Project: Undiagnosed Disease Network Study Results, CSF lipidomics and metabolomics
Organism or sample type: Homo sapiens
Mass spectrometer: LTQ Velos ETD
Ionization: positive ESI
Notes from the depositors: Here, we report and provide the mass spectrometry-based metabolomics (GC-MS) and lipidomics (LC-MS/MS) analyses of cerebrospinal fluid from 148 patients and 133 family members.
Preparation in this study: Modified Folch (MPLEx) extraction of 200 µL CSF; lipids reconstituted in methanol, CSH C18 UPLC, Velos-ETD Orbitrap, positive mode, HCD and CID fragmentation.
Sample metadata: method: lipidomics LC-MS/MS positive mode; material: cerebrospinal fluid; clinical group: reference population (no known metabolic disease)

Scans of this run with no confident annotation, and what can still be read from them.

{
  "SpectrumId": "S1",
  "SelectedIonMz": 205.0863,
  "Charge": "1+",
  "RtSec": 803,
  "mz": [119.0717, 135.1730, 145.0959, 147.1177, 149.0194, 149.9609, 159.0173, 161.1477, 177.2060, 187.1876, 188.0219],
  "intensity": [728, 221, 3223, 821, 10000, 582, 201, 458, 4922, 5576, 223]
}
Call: Best ion formula, uncertain: C12H13O3+. A better scan would help confirm this. Some main peaks are unassigned, so the spectrum may be mixed.

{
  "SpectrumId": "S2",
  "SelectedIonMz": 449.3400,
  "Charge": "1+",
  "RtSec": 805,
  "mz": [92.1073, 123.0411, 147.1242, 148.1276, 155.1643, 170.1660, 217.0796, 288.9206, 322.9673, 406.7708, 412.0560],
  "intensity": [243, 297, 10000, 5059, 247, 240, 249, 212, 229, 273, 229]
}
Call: Best ion formula, uncertain: C26H45N2O4+. A better scan would help confirm this.

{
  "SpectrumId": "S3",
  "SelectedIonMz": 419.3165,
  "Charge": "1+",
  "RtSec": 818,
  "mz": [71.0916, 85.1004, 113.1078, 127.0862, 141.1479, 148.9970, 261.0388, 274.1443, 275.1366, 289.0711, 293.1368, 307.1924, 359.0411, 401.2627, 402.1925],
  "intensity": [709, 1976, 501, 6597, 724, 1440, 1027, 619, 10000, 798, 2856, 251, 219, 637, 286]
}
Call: Best ion formula, uncertain: C26H43O4+. A better scan would help confirm this. Some main peaks are unassigned, so the spectrum may be mixed.

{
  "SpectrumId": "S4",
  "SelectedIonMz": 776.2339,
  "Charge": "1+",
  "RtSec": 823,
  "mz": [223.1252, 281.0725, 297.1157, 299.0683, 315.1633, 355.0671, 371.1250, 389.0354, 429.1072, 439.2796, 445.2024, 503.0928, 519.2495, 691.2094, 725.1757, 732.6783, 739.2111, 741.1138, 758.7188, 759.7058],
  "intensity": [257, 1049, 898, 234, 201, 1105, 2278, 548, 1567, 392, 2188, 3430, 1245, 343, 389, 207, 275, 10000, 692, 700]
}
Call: Reads as siloxane background ion. A better scan would help confirm this.

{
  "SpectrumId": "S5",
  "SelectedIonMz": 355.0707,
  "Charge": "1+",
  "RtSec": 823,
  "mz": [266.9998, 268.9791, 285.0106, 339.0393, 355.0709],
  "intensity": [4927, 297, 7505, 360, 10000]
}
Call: Reads as siloxane background ion.

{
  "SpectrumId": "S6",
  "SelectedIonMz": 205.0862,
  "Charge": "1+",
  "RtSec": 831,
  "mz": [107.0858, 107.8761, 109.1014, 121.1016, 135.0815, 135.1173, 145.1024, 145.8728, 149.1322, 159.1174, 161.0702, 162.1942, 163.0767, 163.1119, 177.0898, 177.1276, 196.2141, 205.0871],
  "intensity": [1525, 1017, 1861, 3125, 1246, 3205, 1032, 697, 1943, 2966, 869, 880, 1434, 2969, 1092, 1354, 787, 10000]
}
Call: Composition C12H13O3+; not identified further. A better scan would help confirm this.

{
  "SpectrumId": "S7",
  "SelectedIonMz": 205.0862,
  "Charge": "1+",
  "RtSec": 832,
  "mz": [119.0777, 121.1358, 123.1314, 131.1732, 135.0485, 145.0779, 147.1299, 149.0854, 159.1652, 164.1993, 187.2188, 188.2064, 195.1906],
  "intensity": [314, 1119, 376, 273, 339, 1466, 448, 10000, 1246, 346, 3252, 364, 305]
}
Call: Best ion formula, uncertain: C12H13O3+. A better scan would help confirm this. Some main peaks are unassigned, so the spectrum may be mixed.

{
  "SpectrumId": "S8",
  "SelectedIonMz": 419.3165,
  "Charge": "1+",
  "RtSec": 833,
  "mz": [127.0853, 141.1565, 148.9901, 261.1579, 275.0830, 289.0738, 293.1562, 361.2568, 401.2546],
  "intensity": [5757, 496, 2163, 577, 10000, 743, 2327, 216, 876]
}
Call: Best ion formula, uncertain: C26H43O4+. A better scan would help confirm this. Some main peaks are unassigned, so the spectrum may be mixed.

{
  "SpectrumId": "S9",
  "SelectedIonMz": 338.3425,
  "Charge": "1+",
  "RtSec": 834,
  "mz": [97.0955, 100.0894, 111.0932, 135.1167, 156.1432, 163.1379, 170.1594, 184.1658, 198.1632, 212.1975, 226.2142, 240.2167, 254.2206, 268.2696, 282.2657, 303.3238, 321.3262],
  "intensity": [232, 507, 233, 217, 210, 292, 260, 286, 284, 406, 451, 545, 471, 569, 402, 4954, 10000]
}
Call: Best ion formula, uncertain: C22H44NO+. A better scan would help confirm this. Some main peaks are unassigned, so the spectrum may be mixed.

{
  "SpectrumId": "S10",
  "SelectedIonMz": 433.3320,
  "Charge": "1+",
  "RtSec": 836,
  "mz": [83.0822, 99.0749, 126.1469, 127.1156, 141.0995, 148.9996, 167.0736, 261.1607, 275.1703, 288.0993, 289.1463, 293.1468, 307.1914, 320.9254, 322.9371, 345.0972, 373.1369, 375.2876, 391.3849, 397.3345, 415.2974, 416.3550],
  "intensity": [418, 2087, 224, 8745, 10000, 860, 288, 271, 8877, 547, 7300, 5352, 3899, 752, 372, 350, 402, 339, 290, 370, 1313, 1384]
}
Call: Best ion formula, uncertain: C27H45O4+. A better scan would help confirm this. Some main peaks are unassigned, so the spectrum may be mixed.

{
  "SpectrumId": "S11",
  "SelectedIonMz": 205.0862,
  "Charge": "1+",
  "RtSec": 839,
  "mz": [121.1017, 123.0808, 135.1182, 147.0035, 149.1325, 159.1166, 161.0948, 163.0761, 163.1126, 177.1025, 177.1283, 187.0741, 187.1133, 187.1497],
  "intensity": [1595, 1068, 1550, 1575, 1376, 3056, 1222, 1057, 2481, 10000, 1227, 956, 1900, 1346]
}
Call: Composition C12H13O3+; not identified further. A better scan would help confirm this.

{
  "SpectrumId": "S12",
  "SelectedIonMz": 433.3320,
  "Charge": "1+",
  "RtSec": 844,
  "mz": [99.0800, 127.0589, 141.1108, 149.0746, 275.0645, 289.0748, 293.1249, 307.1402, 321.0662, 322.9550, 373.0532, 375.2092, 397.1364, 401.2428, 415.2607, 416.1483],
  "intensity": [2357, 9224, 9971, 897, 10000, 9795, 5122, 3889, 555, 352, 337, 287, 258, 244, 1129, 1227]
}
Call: Best ion formula, uncertain: C27H45O4+. A better scan would help confirm this. Some main peaks are unassigned, so the spectrum may be mixed.

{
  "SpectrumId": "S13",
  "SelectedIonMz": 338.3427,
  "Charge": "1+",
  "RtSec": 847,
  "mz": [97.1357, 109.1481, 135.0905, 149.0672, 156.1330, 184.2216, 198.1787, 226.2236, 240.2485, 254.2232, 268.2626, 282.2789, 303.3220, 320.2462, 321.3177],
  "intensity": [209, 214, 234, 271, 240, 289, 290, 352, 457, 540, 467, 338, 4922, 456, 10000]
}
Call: Best ion formula, uncertain: C22H44NO+. A better scan would help confirm this.

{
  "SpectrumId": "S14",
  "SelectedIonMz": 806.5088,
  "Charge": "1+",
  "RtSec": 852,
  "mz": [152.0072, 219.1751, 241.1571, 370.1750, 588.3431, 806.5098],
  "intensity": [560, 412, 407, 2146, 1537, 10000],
  "annotation": ["C3H3N3NaO3+", "C15H23O+", "C15H22NaO+", "C18H25N3NaO4+", "", "C48H69N3NaO6+ (precursor)"]
}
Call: Tentatively CC(C)Cc1cc(Cn2c(=O)n(Cc3cc(CC(C)C)c(O)c(C(C)(C)C)c3)c(=O)n(Cc3cc(CC(C)C)c(O)c(C(C)(C)C)c3)c2=O)cc(C(C)(C)C)c1O or a related isomer (C48H69N3O6, [M+Na]+).
Candidates for C48H69N3O6 [M+Na]+, with the chance of each: Irganox 3114, CC(C)(C)c1cc(Cn2c(=O)n(Cc3cc(C(C)(C)C)c(O)c(C(C)(C)C)c3)c(=O)n(Cc3cc(C(C)(C)C)c(O)c(C(C)(C)C)c3)c2=O)cc(C(C)(C)C)c1O, p=30%; CC(C)Cc1cc(Cn2c(=O)n(Cc3cc(CC(C)C)c(O)c(C(C)(C)C)c3)c(=O)n(Cc3cc(CC(C)C)c(O)c(C(C)(C)C)c3)c2=O)cc(C(C)(C)C)c1O, p=3%; not listed, p=67%

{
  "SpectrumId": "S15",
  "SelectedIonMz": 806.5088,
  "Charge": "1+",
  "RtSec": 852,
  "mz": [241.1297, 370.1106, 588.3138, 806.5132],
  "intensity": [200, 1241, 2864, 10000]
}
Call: Best ion formula, uncertain: C48H69N3NaO6+. A better scan would help confirm this.

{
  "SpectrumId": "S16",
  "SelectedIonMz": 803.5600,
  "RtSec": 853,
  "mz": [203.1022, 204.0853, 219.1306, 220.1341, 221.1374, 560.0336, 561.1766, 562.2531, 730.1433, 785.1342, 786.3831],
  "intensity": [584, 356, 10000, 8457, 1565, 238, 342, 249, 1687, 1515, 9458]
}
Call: Best ion formula, uncertain: C48H73N4O6+. The selected precursor is its M+2 isotope peak.

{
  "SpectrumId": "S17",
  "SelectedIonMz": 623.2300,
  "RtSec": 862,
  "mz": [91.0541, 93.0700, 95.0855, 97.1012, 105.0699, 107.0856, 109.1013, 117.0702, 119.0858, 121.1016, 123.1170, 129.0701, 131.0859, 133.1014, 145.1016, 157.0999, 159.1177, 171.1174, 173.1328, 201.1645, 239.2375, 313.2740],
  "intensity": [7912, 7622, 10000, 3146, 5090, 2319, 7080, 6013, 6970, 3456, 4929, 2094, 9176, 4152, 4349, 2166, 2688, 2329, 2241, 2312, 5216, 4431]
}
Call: Low-mass fragments fit 173.1328 C13H17+, 171.1174 C13H15+, 159.1177 C12H15+, 145.1016 C11H13+, 133.1014 C10H13+, 131.0859 C10H11+, 129.0701 C10H9+, 123.1170 C9H15+, 121.1016 C9H13+, 119.0858 C9H11+, 117.0702 C9H9+, 109.1013 C8H13+, 107.0856 C8H11+, 105.0699 C8H9+, 97.1012 C7H13+, 95.0855 C7H11+, 93.0700 C7H9+, 91.0541 C7H7+. Possible markers: 91.0541 (benzyl or tropylium). Formula candidates: C37H35O9+, score 0.12. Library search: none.

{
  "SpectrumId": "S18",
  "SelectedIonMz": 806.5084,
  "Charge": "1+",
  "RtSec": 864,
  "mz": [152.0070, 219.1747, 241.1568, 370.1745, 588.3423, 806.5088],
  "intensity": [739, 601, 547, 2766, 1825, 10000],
  "annotation": ["C3H3N3NaO3+", "C15H23O+", "C15H22NaO+", "C18H25N3NaO4+", "", "C48H69N3NaO6+ (precursor)"]
}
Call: Tentatively CC(C)Cc1cc(Cn2c(=O)n(Cc3cc(CC(C)C)c(O)c(C(C)(C)C)c3)c(=O)n(Cc3cc(CC(C)C)c(O)c(C(C)(C)C)c3)c2=O)cc(C(C)(C)C)c1O or a related isomer (C48H69N3O6, [M+Na]+). Class: Benzene and substituted derivatives.
Candidates for C48H69N3O6 [M+Na]+, with the chance of each: Irganox 3114, CC(C)(C)c1cc(Cn2c(=O)n(Cc3cc(C(C)(C)C)c(O)c(C(C)(C)C)c3)c(=O)n(Cc3cc(C(C)(C)C)c(O)c(C(C)(C)C)c3)c2=O)cc(C(C)(C)C)c1O, p=30%; CC(C)Cc1cc(Cn2c(=O)n(Cc3cc(CC(C)C)c(O)c(C(C)(C)C)c3)c(=O)n(Cc3cc(CC(C)C)c(O)c(C(C)(C)C)c3)c2=O)cc(C(C)(C)C)c1O, p=3%; not listed, p=67%

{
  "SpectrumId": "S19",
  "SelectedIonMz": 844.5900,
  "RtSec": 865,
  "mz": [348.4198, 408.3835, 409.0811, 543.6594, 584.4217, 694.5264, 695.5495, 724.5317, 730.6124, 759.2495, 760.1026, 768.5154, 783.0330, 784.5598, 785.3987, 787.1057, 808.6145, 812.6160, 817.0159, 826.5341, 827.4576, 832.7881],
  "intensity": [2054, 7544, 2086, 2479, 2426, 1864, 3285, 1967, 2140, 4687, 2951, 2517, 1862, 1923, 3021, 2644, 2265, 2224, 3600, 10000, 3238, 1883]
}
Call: Best ion formula, uncertain: C49H83NO8P+. A better scan would help confirm this.

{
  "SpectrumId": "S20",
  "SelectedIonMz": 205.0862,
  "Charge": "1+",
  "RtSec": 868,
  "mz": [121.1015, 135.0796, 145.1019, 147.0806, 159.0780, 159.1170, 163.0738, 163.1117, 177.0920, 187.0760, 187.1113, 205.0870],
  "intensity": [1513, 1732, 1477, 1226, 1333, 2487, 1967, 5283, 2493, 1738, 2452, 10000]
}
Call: Best ion formula, uncertain: C12H13O3+. A better scan would help confirm this.

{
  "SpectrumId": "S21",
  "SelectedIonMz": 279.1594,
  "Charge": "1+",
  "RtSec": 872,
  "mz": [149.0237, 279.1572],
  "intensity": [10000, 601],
  "annotation": ["C8H5O3+", "C16H23O4+ (precursor)"]
}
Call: Ion C16H23O4+, likely [M+H]+ of C16H22O4; structure open. Class: Benzene and substituted derivatives.
Candidates for C16H22O4 [M+H]+, with the chance of each: Dibutyl phthalate, CCCCOC(=O)c1ccccc1C(=O)OCCCC, p=34%; Diisobutyl phthalate, CC(C)COC(=O)c1ccccc1C(=O)OCC(C)C, p=5%; Octyl hydrogen phthalate, CCCCCCCCOC(=O)c1ccccc1C(=O)O, p=5%; not listed, p=56%

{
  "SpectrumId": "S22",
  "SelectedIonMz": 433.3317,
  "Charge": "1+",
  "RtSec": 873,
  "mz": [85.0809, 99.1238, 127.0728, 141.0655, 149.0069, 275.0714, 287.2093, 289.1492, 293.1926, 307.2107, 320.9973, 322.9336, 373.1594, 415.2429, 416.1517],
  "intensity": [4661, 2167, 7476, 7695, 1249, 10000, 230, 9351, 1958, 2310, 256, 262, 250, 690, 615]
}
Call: Best ion formula, uncertain: C27H45O4+. A better scan would help confirm this. Some main peaks are unassigned, so the spectrum may be mixed.
